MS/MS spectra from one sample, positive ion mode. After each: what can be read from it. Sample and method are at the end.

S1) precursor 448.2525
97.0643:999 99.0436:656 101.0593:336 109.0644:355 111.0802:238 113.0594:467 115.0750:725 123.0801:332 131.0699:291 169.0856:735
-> Tentative composition C21H38NO9+. RT = 114 s.
Assigned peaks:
169.0856: C9H13O3+
131.0699: C6H11O3+
123.0801: C8H11O+
115.0750: C6H11O2+
113.0594: C6H9O2+
111.0802: C7H11O+
109.0644: C7H9O+
101.0593: C5H9O2+
99.0436: C5H7O2+
97.0643: C6H9O+

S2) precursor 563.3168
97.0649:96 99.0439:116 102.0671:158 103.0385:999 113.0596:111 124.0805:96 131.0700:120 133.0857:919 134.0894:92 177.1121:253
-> Fragments with one fitting formula: 133.0857 C6H13O3+, 131.0700 C6H11O3+, 113.0596 C6H9O2+, 103.0385 C4H7O3+, 99.0439 C5H7O2+, 97.0649 C6H9O+. Commonly read as 133.0857 (polyethylene glycol unit), though other structures fit. RT = 129 s

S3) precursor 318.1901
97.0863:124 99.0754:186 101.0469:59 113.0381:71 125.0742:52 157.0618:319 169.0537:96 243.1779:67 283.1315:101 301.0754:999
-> Ion formula C15H28NO6+; adduct and structure open. This scan alone may not settle the call. Much of the strong signal is not assigned to this ion. RT = 112 s

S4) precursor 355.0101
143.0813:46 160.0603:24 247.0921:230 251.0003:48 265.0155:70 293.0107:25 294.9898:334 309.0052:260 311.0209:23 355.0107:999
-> Losses from the precursor: CH2O2 to 309.0052, C2H4O2 to 294.9898. Fragments with one fitting formula: 143.0813 C6H11N2O2+. RT = 130 s

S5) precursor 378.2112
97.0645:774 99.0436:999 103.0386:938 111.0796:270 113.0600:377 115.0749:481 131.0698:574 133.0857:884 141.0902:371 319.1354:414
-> Tentative composition C17H32NO8+. This spectrum alone may not be enough to confirm it. RT = 137 s.
Assigned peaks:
141.0902: C8H13O2+
133.0857: C6H13O3+
131.0698: C6H11O3+
115.0749: C6H11O2+
113.0600: C6H9O2+
111.0796: C7H11O+
103.0386: C4H7O3+
99.0436: C5H7O2+
97.0645: C6H9O+

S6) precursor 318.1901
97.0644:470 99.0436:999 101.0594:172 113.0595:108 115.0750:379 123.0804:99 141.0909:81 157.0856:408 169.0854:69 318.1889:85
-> C15H28NO6+; most likely C15H24O6 as [M+NH4]+. No structure assigned. RT = 112 s.
Assigned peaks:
318.1889: precursor
169.0854: C9H13O3+
157.0856: C8H13O3+
141.0909: C8H13O2+
123.0804: C8H11O+
115.0750: C6H11O2+
113.0595: C6H9O2+
101.0594: C5H9O2+
99.0436: C5H7O2+
97.0644: C6H9O+
Ranked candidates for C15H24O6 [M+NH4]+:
CC=COC1C(C2COC(C)(C)O2)OC2OC(C)(C)OC21: 11%
other: 89%

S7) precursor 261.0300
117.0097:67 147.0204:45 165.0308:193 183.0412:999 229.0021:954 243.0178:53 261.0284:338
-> Reads as metal adduct ion. RT = 139 s

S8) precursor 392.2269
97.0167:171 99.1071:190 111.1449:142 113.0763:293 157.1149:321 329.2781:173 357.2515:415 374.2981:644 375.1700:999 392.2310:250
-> Tentative composition C19H30N5O4+. This scan alone may not settle the call. Much of the strong signal is not assigned to this ion. RT = 114 s

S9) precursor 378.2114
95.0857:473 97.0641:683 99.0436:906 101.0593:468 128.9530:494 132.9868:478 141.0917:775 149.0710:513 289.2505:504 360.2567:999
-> Tentative composition C17H32NO8+. Another ion of the same compound would help confirm this. RT = 168 s

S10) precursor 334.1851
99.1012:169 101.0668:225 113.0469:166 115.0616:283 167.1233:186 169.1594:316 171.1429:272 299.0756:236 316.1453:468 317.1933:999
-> Ion formula C15H28NO7+; adduct and structure open. This scan alone may not settle the call. Much of the strong signal is not assigned to this ion. RT = 124 s

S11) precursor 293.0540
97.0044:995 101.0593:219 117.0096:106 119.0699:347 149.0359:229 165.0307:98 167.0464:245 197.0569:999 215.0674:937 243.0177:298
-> Reads as inorganic or metal-containing ion. This scan alone may not settle the call. RT = 139 s

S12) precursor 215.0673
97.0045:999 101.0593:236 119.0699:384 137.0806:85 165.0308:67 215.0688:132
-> Tentative composition C6H16O6P+. Likely class: Organic phosphonic acids and derivatives. RT = 147 s.
Assigned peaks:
215.0688: precursor
165.0308: C5H10O4P+ (CH6O2 lost)
119.0699: C5H11O3+ (CH5O3P lost)
101.0593: C5H9O2+
97.0045: CH6O3P+

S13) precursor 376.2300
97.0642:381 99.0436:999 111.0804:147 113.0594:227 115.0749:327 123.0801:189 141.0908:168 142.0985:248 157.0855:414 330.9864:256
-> Formula candidates: C16H35NNaO7+ (score 0.71, explains 86%). If right, neutral C16H35NO7, [M+Na]+. Assuming C16H35NNaO7+: fragments: 157.0855 C8H13O3+, 141.0908 C8H13O2+, 123.0801 C8H11O+, 115.0749 C6H11O2+, 113.0594 C6H9O2+, 111.0804 C7H11O+, 99.0436 C5H7O2+, 97.0642 C6H9O+. RT = 128 s

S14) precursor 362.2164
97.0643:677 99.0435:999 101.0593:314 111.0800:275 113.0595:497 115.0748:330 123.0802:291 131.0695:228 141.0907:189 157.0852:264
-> C17H32NO7+; most likely C17H28O7 as [M+NH4]+. No structure assigned. RT = 110 s.
Assigned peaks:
157.0852: C8H13O3+
141.0907: C8H13O2+
131.0695: C6H11O3+
123.0802: C8H11O+
115.0748: C6H11O2+
113.0595: C6H9O2+
111.0800: C7H11O+
101.0593: C5H9O2+
99.0435: C5H7O2+
97.0643: C6H9O+

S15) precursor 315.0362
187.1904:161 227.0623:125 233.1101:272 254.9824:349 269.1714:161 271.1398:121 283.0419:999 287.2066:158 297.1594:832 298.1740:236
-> Reads as inorganic or metal-containing ion. This scan alone may not settle the call. RT = 168 s

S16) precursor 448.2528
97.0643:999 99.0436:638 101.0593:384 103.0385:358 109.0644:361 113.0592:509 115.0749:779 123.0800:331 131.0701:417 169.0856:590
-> Tentative composition C21H38NO9+. RT = 132 s.
Assigned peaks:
169.0856: C9H13O3+
131.0701: C6H11O3+
123.0800: C8H11O+
115.0749: C6H11O2+
113.0592: C6H9O2+
109.0644: C7H9O+
103.0385: C4H7O3+
101.0593: C5H9O2+
99.0436: C5H7O2+
97.0643: C6H9O+

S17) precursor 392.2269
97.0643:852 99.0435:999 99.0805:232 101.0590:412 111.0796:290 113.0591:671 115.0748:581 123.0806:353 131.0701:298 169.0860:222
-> Tentative composition C18H34NO8+. RT = 113 s.
Assigned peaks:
169.0860: C9H13O3+
131.0701: C6H11O3+
123.0806: C8H11O+
115.0748: C6H11O2+
113.0591: C6H9O2+
111.0796: C7H11O+
101.0590: C5H9O2+
99.0805: C6H11O+
99.0435: C5H7O2+
97.0643: C6H9O+

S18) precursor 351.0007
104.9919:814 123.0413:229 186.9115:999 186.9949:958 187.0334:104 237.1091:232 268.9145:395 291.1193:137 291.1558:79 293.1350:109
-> Reads as salt cluster ion (C8H12O8Na5+). This scan alone may not settle the call. RT = 161 s

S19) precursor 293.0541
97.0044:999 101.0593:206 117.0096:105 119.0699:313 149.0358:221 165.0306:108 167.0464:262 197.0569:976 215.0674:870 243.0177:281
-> Reads as inorganic or metal-containing ion. This scan alone may not settle the call. RT = 148 s

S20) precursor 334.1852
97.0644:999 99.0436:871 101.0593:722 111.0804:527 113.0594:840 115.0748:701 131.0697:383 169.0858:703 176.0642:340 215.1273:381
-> C15H28NO7+; most likely C15H24O7 as [M+NH4]+. No structure assigned. This scan alone may not settle the call. RT = 170 s.
Assigned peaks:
215.1273: C11H19O4+
169.0858: C9H13O3+
131.0697: C6H11O3+
115.0748: C6H11O2+
113.0594: C6H9O2+
111.0804: C7H11O+
101.0593: C5H9O2+
99.0436: C5H7O2+
97.0644: C6H9O+

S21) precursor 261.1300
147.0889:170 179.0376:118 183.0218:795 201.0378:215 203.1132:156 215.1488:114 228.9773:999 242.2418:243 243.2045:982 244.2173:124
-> Tentative composition C10H22NaO6+. Another ion of the same compound would help confirm this. Much of the strong signal is not assigned to this ion. RT = 169 s

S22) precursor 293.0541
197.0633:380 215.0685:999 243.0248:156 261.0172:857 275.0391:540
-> Reads as inorganic or metal-containing ion. This scan alone may not settle the call. RT = 149 s

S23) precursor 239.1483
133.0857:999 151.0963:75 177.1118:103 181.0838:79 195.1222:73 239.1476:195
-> Likely pentaethylene glycol, OCCOCCOCCOCCOCCO (C10H22O6, [M+H]+). Likely class: Organooxygen compounds. RT = 152 s.
Assigned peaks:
239.1476: precursor
195.1222: C8H19O5+ (C2H4O lost)
177.1118: C8H17O4+ (piece *CCOCCOCCOCCO)
151.0963: C6H15O4+ (piece *OCCOCCOCCO)
133.0857: C6H13O3+ (piece *CCOCCOCCO)
Ranked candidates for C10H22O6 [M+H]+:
pentaethylene glycol, OCCOCCOCCOCCOCCO: 89%
other: 11%

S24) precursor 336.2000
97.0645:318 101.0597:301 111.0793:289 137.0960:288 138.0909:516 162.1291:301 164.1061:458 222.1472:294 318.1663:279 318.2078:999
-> Tentative composition C15H30NO7+. Another ion of the same compound would help confirm this. RT = 115 s.
Assigned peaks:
222.1472: C13H20NO2+
164.1061: C10H14NO+
138.0909: C8H12NO+
137.0960: C9H13O+
111.0793: C7H11O+
101.0597: C5H9O2+
97.0645: C6H9O+

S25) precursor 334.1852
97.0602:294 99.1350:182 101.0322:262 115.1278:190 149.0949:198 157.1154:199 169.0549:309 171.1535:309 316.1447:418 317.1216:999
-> Ion formula C15H28NO7+; adduct and structure open. This scan alone may not settle the call. Much of the strong signal is not assigned to this ion. RT = 171 s

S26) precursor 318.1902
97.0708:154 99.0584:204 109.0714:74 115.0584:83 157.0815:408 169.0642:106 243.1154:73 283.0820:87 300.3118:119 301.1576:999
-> Ion formula C15H28NO6+; adduct and structure open. This scan alone may not settle the call. Much of the strong signal is not assigned to this ion. RT = 173 s

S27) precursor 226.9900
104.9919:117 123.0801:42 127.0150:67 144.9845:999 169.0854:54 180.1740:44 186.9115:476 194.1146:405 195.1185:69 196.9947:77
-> Reads as inorganic or metal-containing ion. This scan alone may not settle the call. RT = 164 s

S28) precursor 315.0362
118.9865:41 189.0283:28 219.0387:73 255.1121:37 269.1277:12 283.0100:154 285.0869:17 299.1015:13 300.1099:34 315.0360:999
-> Tentative composition C7H18NaO8P2+. RT = 140 s.
Assigned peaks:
315.0360: precursor
283.0100: C6H14NaO7P2+ (CH4O lost)
219.0387: C6H13NaO5P+ (CH5O3P lost)
189.0283: C5H11NaO4P+
118.9865: CH5NaO3P+

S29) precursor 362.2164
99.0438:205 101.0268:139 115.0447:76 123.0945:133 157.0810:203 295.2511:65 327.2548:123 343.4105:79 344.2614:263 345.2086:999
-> Ion formula C17H32NO7+; adduct and structure open. This scan alone may not settle the call. Much of the strong signal is not assigned to this ion. RT = 111 s

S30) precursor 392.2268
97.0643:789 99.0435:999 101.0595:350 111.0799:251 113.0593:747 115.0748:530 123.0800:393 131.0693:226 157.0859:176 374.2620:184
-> Tentative composition C18H34NO8+. RT = 127 s.
Assigned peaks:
157.0859: C8H13O3+
131.0693: C6H11O3+
123.0800: C8H11O+
115.0748: C6H11O2+
113.0593: C6H9O2+
111.0799: C7H11O+
101.0595: C5H9O2+
99.0435: C5H7O2+
97.0643: C6H9O+

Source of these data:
Acquired on: LTQ Velos ETD
Method: LC-MS/MS lipidomics, positive mode
Run type: pooled QC
Dataset: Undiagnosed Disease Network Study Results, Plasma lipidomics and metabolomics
